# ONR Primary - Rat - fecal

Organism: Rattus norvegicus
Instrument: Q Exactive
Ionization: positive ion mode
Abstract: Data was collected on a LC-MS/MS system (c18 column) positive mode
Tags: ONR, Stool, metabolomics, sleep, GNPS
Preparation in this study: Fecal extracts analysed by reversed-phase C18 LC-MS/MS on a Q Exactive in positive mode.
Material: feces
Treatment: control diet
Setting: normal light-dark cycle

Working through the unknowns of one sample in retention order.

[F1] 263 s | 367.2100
ion at 81.0703, 12 "C6H9+"
ion at 93.0703, 14 "C7H9+"
ion at 95.0859, 38 "C7H11+"
ion at 105.0699, 20 "C8H9+"
ion at 107.0860, 32 "C8H11+"
ion at 119.0860, 10 "C9H11+"
ion at 127.0213, 21
ion at 131.0859, 10 "C10H11+"
ion at 133.1020, 13 "C10H13+"
ion at 145.1016, 27 "C11H13+"
ion at 155.0862, 11 "C12H11+"
ion at 157.1023, 36 "C12H13+"
ion at 159.1181, 22
ion at 169.1020, 10 "C13H13+"
ion at 171.1169, 12 "C13H15+"
ion at 183.1176, 11 "C14H15+"
ion at 185.1327, 11 "C14H17+"
ion at 195.1178, 26 "C15H15+"
ion at 197.1332, 14 "C15H17+"
ion at 223.1488, 11 "C17H19+"
ion at 225.1647, 10 "C17H21+"
ion at 237.1657, 12
ion at 251.1804, 23 "C19H23+"
ion at 296.0970, 10
ion at 323.2372, 11
ion at 333.2219, 32
ion at 351.2337, 100
ion at 352.2401, 10
Result: Tentative composition C20H31O6+. This ion alone may not settle the call. Estimated probability 0.70.

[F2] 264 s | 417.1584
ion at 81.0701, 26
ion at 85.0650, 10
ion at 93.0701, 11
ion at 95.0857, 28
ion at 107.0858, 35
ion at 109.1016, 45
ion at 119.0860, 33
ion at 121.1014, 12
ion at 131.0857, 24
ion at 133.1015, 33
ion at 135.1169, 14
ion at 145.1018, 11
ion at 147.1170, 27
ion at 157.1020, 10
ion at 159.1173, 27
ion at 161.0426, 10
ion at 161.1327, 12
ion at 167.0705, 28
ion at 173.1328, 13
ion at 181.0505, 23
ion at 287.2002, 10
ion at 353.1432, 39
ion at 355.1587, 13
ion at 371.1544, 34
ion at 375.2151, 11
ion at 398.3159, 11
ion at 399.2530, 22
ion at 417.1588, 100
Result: Losses from the precursor: CH2O2 to 371.1544, CH2O2 + H2O to 353.1432. Ranked ion formulas (unconfirmed): C20H25N4O4S+ (score 0.51, explains 95%); C19H29O8S+ (score 0.14, explains 95%); C15H29O13+ (score 0.10, explains 95%). Top candidate: [M+H]+ of C20H24N4O4S. Under C20H25N4O4S+: assigned ions: 371.1544 C19H23N4O2S+, 355.1587 C19H23N4OS+, 353.1432 C19H21N4OS+, 173.1328 C13H17+, 167.0705 C9H11O3+, 161.1327 C12H17+, 161.0426 C10H9S+, 159.1173 C12H15+, 157.1020 C12H13+, 147.1170 C11H15+, 145.1018 C11H13+, 135.1169 C10H15+, 133.1015 C10H13+, 131.0857 C10H11+, 121.1014 C9H13+, 119.0860 C9H11+, 109.1016 C8H13+, 107.0858 C8H11+, 95.0857 C7H11+, 93.0701 C7H9+, 85.0650 C5H9O+, 81.0701 C6H9+.

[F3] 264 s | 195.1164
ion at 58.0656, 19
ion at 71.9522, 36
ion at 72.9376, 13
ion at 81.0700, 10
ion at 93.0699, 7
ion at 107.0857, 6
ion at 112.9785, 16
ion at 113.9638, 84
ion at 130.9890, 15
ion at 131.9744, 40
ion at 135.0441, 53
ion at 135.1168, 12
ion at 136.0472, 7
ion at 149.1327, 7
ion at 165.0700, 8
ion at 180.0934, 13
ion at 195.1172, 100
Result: The ion is C15H15+. This ion alone may not settle the call. Much of the strong signal is not assigned to this ion.

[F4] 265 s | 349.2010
ion at 81.0701, 22 "C6H9+"
ion at 93.0702, 26 "C7H9+"
ion at 95.0857, 28 "C7H11+"
ion at 105.0700, 19 "C8H9+"
ion at 107.0858, 32 "C8H11+"
ion at 119.0858, 19 "C9H11+"
ion at 121.1013, 25 "C9H13+"
ion at 131.0857, 17 "C10H11+"
ion at 133.1016, 22 "C10H13+"
ion at 145.1015, 33 "C11H13+"
ion at 147.1174, 19 "C11H15+"
ion at 159.1170, 21 "C12H15+"
ion at 171.1171, 50 "C13H15+"
ion at 173.1328, 19 "C13H17+"
ion at 183.1177, 18 "C14H15+"
ion at 217.1233, 11 "C14H17O2+"
ion at 225.1645, 16 "C17H21+"
ion at 257.1904, 100 "C18H25O+ (loss of C2H4O4)"
ion at 267.1745, 17 "C19H23O+ (loss of CH6O4)"
ion at 271.2061, 22 "C19H27O+ (loss of CH2O4)"
ion at 285.1852, 49 "C19H25O2+ (loss of CH2O2 + H2O)"
ion at 295.2059, 57
ion at 303.1967, 29 "C19H27O3+ (loss of CH2O2)"
ion at 313.1805, 10 "C20H25O3+ (loss of 2 H2O)"
ion at 313.2159, 45
ion at 331.1906, 34 "C20H27O4+ (loss of H2O)"
ion at 331.2242, 12
ion at 349.1993, 73 "precursor"
Result: Ion C20H29O5+, likely [M+H]+ of C20H28O5; structure open. Estimated probability 0.82.

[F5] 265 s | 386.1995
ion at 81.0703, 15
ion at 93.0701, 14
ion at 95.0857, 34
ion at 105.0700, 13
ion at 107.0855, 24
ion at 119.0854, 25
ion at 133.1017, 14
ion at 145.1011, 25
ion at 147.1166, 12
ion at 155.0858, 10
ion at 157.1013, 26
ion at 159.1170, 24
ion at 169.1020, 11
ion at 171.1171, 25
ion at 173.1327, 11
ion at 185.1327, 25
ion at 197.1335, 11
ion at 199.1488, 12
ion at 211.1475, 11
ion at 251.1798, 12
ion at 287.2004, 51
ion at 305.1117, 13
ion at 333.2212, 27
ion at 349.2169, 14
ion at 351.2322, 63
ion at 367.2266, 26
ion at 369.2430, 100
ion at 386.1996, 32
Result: Low-mass fragments fit 173.1327 C13H17+, 171.1171 C13H15+, 169.1020 C13H13+, 159.1170 C12H15+, 157.1013 C12H13+, 155.0858 C12H11+, 147.1166 C11H15+, 145.1011 C11H13+, 133.1017 C10H13+, 119.0854 C9H11+, 107.0855 C8H11+, 105.0700 C8H9+, 95.0857 C7H11+, 93.0701 C7H9+, 81.0703 C6H9+.

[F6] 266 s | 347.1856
ion at 85.0649, 5 "C5H9O+"
ion at 95.0857, 6 "C7H11+"
ion at 107.0855, 17 "C8H11+"
ion at 121.1013, 15 "C9H13+"
ion at 133.0654, 8 "C9H9O+"
ion at 133.1012, 7 "C10H13+"
ion at 145.1016, 8 "C11H13+"
ion at 147.1171, 6 "C11H15+"
ion at 149.0963, 5 "C10H13O+"
ion at 157.1004, 5 "C12H13+"
ion at 159.1169, 5 "C12H15+"
ion at 161.0968, 6 "C11H13O+"
ion at 168.0654, 6
ion at 171.1169, 8 "C13H15+"
ion at 173.1328, 5 "C13H17+"
ion at 175.1119, 6 "C12H15O+"
ion at 177.0909, 5 "C11H13O2+"
ion at 180.1020, 74
ion at 193.0859, 6 "C11H13O3+"
ion at 203.1067, 25 "C13H15O2+"
ion at 237.1636, 5 "C18H21+"
ion at 255.1749, 15 "C18H23O+ (loss of C2H4O4)"
ion at 263.1638, 7 "C16H23O3+ (loss of C4H4O2)"
ion at 283.1695, 23 "C19H23O2+ (loss of CH2O2 + H2O)"
ion at 299.1998, 8
ion at 301.1803, 55 "C19H25O3+ (loss of CH2O2)"
ion at 329.1750, 21 "C20H25O4+ (loss of H2O)"
ion at 347.1845, 100 "precursor"
Result: The ion is C20H27O5+. Likely class: Prenol lipids. Estimated probability 0.98.
Candidates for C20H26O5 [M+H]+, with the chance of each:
Gibberellin A37, C=C1CC23CC1CCC2C12CCC(O)C(C)(C(=O)OC1)C2C3C(=O)O 0.09
Macrocalin A, C=C1C(=O)C23CC1CCC2C12COC(O)C1C(C)(C)CCC2OC3=O 0.04
2beta-methyl-gibberellin A4, C=C1CC23CC1CCC2C12CC(C)C(O)C(C)(C(=O)O1)C2C3C(=O)O 0.04
1beta-methyl-gibberellin A4, C=C1CC23CC1CCC2C12OC(=O)C(C)(C(O)CC1C)C2C3C(=O)O 0.03
none of these 0.80

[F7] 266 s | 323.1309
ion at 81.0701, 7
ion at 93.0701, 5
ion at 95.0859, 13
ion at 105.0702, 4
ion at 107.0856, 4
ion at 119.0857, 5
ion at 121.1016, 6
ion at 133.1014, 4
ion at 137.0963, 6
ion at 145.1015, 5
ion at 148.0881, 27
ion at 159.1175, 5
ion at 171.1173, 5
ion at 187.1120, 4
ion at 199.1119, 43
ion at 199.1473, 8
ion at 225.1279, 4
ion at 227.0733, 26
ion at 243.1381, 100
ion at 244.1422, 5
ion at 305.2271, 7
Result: Ranked ion formulas (unconfirmed): C17H23O4S+ (score 0.72, explains 88%). Top candidate: [M+H]+ of C17H22O4S. Under C17H23O4S+: fragment formulas: 243.1381 C16H19O2+, 227.0733 C11H15O3S+, 225.1279 C16H17O+, 199.1119 C14H15O+, 187.1120 C13H15O+, 171.1173 C13H15+, 159.1175 C12H15+, 145.1015 C11H13+, 137.0963 C9H13O+, 133.1014 C10H13+, 121.1016 C9H13+, 119.0857 C9H11+, 107.0856 C8H11+, 105.0702 C8H9+, 95.0859 C7H11+, 93.0701 C7H9+, 81.0701 C6H9+.

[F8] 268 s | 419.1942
ion at 81.0701, 7 "C6H9+"
ion at 85.0653, 4 "C5H9O+"
ion at 95.0857, 9 "C7H11+"
ion at 99.0443, 7 "C5H7O2+"
ion at 105.0705, 4 "C8H9+"
ion at 107.0855, 7 "C8H11+"
ion at 109.1013, 10 "C8H13+"
ion at 119.0862, 8 "C9H11+"
ion at 121.1006, 7 "C9H13+"
ion at 123.1172, 6 "C9H15+"
ion at 133.1011, 6 "C10H13+"
ion at 147.0800, 5 "C10H11O+"
ion at 147.1172, 7 "C11H15+"
ion at 148.0737, 25 "C7H11NNaO+"
ion at 157.1015, 5 "C12H13+"
ion at 161.1317, 6 "C12H17+"
ion at 188.0686, 6 "C9H11NNaO2+"
ion at 294.1104, 100 "C16H17NNaO3+"
ion at 295.1140, 9
ion at 313.1516, 67 "C16H22N2NaO3+"
ion at 353.8275, 4
ion at 372.2177, 5
ion at 401.2291, 8
ion at 402.2310, 7
ion at 419.1940, 88 "precursor"
Result: Ion C23H28N2NaO4+, likely [M+Na]+ of C23H28N2O4; structure open. A better scan would help confirm this. Estimated probability 0.75.

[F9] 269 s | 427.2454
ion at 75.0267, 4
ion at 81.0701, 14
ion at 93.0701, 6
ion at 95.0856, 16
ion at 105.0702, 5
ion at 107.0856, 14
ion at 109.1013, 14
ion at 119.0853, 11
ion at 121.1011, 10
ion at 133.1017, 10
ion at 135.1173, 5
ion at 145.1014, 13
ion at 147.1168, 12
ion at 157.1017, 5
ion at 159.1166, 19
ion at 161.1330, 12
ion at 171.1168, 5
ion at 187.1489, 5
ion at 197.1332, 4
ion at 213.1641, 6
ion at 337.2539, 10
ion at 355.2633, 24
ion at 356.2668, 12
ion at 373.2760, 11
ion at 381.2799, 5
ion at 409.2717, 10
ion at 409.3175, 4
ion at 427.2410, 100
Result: Low-mass fragments fit 171.1168 C13H15+, 161.1330 C12H17+, 159.1166 C12H15+, 157.1017 C12H13+, 147.1168 C11H15+, 145.1014 C11H13+, 135.1173 C10H15+, 133.1017 C10H13+, 121.1011 C9H13+, 119.0853 C9H11+, 109.1013 C8H13+, 107.0856 C8H11+, 105.0702 C8H9+, 95.0856 C7H11+, 93.0701 C7H9+, 81.0701 C6H9+. Ranked ion formulas (unconfirmed): C24H36NaO5+ (score 0.08, explains 85%).

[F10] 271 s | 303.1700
ion at 109.1013, 6 "C8H13+"
ion at 124.0759, 7 "C7H10NO+"
ion at 148.0758, 9 "C9H10NO+"
ion at 166.0866, 16 "C9H12NO2+"
ion at 180.1024, 7 "C10H14NO2+"
ion at 230.1417, 5
ion at 243.1495, 100 "C15H19N2O+ (loss of C2H4O2)"
ion at 244.1530, 10
ion at 303.1695, 97 "precursor"
Result: [M+H]+ of C17H22N2O3; a weak lead is CCC1=C(C)C(=O)NC1=Cc1[nH]c(C)c(CCC(=O)O)c1C or something close to it. Likely class: Tetrapyrroles and derivatives. Estimated probability 0.51.
Candidates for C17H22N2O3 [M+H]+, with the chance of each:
CCC1=C(C)C(=O)NC1=Cc1[nH]c(C)c(CCC(=O)O)c1C 0.29
CCC1=C(CC)C(=Cc2[nH]cc(CCC(=O)O)c2C)NC1=O 0.05
CCC1=C(C)C(=O)NC1=Cc1cc(C)c(CCCC(=O)O)[nH]1 0.04
none of these 0.62

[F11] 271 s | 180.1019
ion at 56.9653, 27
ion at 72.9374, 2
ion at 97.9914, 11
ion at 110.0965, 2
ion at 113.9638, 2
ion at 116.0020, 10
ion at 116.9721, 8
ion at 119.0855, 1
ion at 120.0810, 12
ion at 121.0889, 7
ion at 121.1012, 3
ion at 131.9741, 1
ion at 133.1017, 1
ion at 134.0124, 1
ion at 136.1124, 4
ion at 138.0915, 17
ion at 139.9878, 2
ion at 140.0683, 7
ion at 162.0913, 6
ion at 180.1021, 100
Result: The ion is C10H14NO2+. A better scan would help confirm this.

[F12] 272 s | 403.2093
ion at 81.0698, 19 "C6H9+"
ion at 85.0648, 7 "C5H9O+"
ion at 93.0702, 10 "C7H9+"
ion at 95.0857, 41 "C7H11+"
ion at 98.0967, 7
ion at 105.0702, 10 "C8H9+"
ion at 107.0861, 17 "C8H11+"
ion at 109.1016, 10 "C8H13+"
ion at 119.0856, 20 "C9H11+"
ion at 121.1017, 9 "C9H13+"
ion at 131.0857, 10 "C10H11+"
ion at 133.1012, 12 "C10H13+"
ion at 145.1015, 8 "C11H13+"
ion at 147.1167, 11 "C11H15+"
ion at 149.0968, 7 "C10H13O+"
ion at 159.1176, 21 "C12H15+"
ion at 171.1176, 20 "C13H15+"
ion at 173.1325, 11 "C13H17+"
ion at 185.1322, 9 "C14H17+"
ion at 213.1640, 8 "C16H21+"
ion at 243.1389, 8 "C16H19O2+"
ion at 349.2141, 7
ion at 349.2535, 8
ion at 367.2254, 12
ion at 367.2652, 36
ion at 385.2362, 21
ion at 385.2746, 24
ion at 403.2072, 100 "precursor"
Result: Tentative composition C21H32NaO6+. A better scan would help confirm this. Estimated probability 0.78.

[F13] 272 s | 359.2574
ion at 81.0702, 9 "C6H9+"
ion at 85.0653, 6 "C5H9O+"
ion at 93.0699, 14 "C7H9+"
ion at 95.0856, 7 "C7H11+"
ion at 105.0702, 7 "C8H9+"
ion at 107.0857, 31 "C8H11+"
ion at 109.1013, 16 "C8H13+"
ion at 119.0861, 9 "C9H11+"
ion at 133.1012, 19 "C10H13+"
ion at 135.1174, 7 "C10H15+"
ion at 145.1017, 20 "C11H13+"
ion at 147.1172, 24 "C11H15+"
ion at 149.1330, 6 "C11H17+"
ion at 159.1171, 23 "C12H15+"
ion at 161.1325, 6 "C12H17+"
ion at 171.1172, 25 "C13H15+"
ion at 173.1330, 9 "C13H17+"
ion at 185.1323, 9 "C14H17+"
ion at 187.1483, 8 "C14H19+"
ion at 199.1480, 14 "C15H19+"
ion at 233.1532, 8 "C15H21O2+"
ion at 245.1542, 6 "C16H21O2+"
ion at 247.1704, 15 "C16H23O2+"
ion at 323.2374, 20 "C23H31O+ (loss of 2 H2O)"
ion at 341.2110, 10
ion at 341.2481, 100 "C23H33O2+ (loss of H2O)"
ion at 342.2505, 6
ion at 359.2562, 47 "precursor"
Result: Likely Norcholic acid, CC(CC(=O)O)C1CCC2C3C(O)CC4CC(O)CCC4(C)C3CC(O)C12C (C23H38O5, [M+H-2H2O]+). Likely class: Steroids and steroid derivatives. Estimated probability 0.75.
Candidates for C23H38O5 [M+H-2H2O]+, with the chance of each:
Norcholic acid, CC(CC(=O)O)C1CCC2C3C(O)CC4CC(O)CCC4(C)C3CC(O)C12C 0.75
Noravicholic acid, CC(CC(=O)O)C1C(O)CC2C3C(O)CC4CC(O)CCC4(C)C3CCC21C 0.05
none of these 0.20

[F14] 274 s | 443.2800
ion at 69.0702, 29 "C5H9+"
ion at 75.0266, 82
ion at 81.0702, 38 "C6H9+"
ion at 93.0700, 32 "C7H9+"
ion at 95.0856, 46 "C7H11+"
ion at 107.0859, 50 "C8H11+"
ion at 109.1013, 43 "C8H13+"
ion at 119.0859, 14 "C9H11+"
ion at 121.1015, 31 "C9H13+"
ion at 133.1011, 18 "C10H13+"
ion at 135.0805, 15 "C9H11O+"
ion at 135.1170, 13 "C10H15+"
ion at 145.1015, 35 "C11H13+"
ion at 149.0960, 28 "C10H13O+"
ion at 159.1169, 16 "C12H15+"
ion at 173.0965, 18 "C12H13O+"
ion at 183.1171, 16 "C14H15+"
ion at 187.1120, 13 "C13H15O+"
ion at 212.0661, 61
ion at 224.0660, 74
ion at 225.1646, 15 "C17H21+"
ion at 247.1699, 44 "C16H23O2+"
ion at 335.2354, 15
ion at 353.2466, 31 "C24H33O2+ (loss of C3H6O3)"
ion at 379.2637, 17 "C26H35O2+ (loss of CH2O2 + H2O)"
ion at 407.2594, 35 "C27H35O3+ (loss of 2 H2O)"
ion at 425.2626, 100
ion at 426.2751, 35 "C27H38O4+•"
Result: Tentative composition C27H39O5+. This ion alone may not settle the call. Estimated probability 0.51.

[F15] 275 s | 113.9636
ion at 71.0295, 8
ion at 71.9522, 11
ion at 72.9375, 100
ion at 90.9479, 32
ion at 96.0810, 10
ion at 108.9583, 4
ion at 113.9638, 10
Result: Likely iron adduct ion: FeC2H4NO+. Estimated probability 0.97.

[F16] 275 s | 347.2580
ion at 69.0339, 26 "C4H5O+"
ion at 81.0700, 47 "C6H9+"
ion at 95.0857, 24 "C7H11+"
ion at 105.0699, 24 "C8H9+"
ion at 107.0855, 35 "C8H11+"
ion at 109.1011, 24 "C8H13+"
ion at 121.1014, 32 "C9H13+"
ion at 133.0649, 13 "C9H9O+"
ion at 133.1015, 13 "C10H13+"
ion at 135.1168, 36 "C10H15+"
ion at 145.1017, 22 "C11H13+"
ion at 147.1169, 43 "C11H15+"
ion at 149.1328, 22 "C11H17+"
ion at 161.1329, 47 "C12H17+"
ion at 173.1331, 21 "C13H17+"
ion at 175.1484, 32 "C13H19+"
ion at 193.1233, 22 "C12H17O2+"
ion at 217.0865, 23
ion at 218.0895, 41
ion at 253.1953, 23 "C19H25+ (loss of C3H10O3)"
ion at 255.1745, 36
ion at 255.2107, 83 "C19H27+ (loss of C3H8O3)"
ion at 283.1691, 39
ion at 299.2004, 24 "C20H27O2+ (loss of C2H8O)"
ion at 301.1797, 44
ion at 311.2376, 26 "C22H31O+ (loss of 2 H2O)"
ion at 329.1761, 71
ion at 329.2479, 100 "C22H33O2+ (loss of H2O)"
Result: Ion C22H35O3+, likely [M+H]+ of C22H34O3; structure open. Estimated probability 0.73.
Candidates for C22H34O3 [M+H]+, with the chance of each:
CC1C(=O)OC2CC3C4CCC5CC(O)CCC5(C)C4CCC3(C)C21 0.10
3Beta-Hydroxy-23,24-Bisnorchol-5-Enic Acid, CC(C(=O)O)C1CCC2C3CC=C4CC(O)CCC4(C)C3CCC12C 0.05
none of these 0.85

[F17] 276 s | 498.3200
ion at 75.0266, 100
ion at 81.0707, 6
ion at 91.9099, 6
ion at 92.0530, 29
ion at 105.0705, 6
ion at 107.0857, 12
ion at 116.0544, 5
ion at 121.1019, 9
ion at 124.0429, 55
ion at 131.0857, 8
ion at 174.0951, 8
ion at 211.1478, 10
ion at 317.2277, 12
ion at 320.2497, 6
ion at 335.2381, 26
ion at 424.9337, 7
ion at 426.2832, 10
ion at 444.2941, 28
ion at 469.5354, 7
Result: Low-mass fragments fit 131.0857 C10H11+, 121.1019 C9H13+, 107.0857 C8H11+, 105.0705 C8H9+, 81.0707 C6H9+.

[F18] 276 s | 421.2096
ion at 148.0731, 10 "C7H11NNaO+"
ion at 315.1678, 100 "C16H24N2NaO3+"
ion at 316.1707, 11
ion at 421.2101, 84 "precursor"
Result: Ion C23H30N2NaO4+, likely [M+Na]+ of C23H30N2O4; structure open. Estimated probability 0.75.

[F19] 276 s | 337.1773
ion at 69.0707, 2 "C5H9+"
ion at 75.0265, 2
ion at 81.0701, 2 "C6H9+"
ion at 81.1033, 2
ion at 95.0494, 2 "C6H7O+"
ion at 95.0856, 3 "C7H11+"
ion at 101.0626, 2
ion at 107.0856, 4 "C8H11+"
ion at 123.1166, 2 "C9H15+"
ion at 145.1012, 4 "C11H13+"
ion at 146.0520, 2
ion at 147.1168, 3 "C11H15+"
ion at 159.1162, 3 "C12H15+"
ion at 160.1222, 2
ion at 169.1006, 2 "C13H13+"
ion at 173.1334, 2 "C13H17+"
ion at 175.1464, 2
ion at 209.1325, 2 "C16H17+"
ion at 319.2378, 3
ion at 337.1767, 100 "precursor"
Result: Tentative composition C20H26NaO3+. Estimated probability 0.74.
